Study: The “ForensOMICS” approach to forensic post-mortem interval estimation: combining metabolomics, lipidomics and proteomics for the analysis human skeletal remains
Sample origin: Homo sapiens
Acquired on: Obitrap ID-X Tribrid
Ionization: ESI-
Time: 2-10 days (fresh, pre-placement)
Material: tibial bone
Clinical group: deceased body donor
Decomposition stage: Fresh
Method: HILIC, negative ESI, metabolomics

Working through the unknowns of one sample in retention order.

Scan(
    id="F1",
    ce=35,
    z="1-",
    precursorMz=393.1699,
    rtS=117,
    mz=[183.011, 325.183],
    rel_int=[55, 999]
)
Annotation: Formula candidates: C21H26FO6-, score 0.27. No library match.

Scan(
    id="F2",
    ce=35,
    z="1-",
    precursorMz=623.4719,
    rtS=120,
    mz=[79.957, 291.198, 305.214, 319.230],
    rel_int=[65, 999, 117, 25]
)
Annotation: Formula candidates: C37H67O5S-, score 0.68. The first would be C37H68O5S as [M-H]-. Under C37H67O5S-: assigned ions: 305.214 C16H33O3S-, 291.198 C15H31O3S-. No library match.

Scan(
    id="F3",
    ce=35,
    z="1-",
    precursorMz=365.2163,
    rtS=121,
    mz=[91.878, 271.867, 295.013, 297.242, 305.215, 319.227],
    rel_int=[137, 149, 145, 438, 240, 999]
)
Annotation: Formula candidates: C21H33O3S-, score 0.42. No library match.
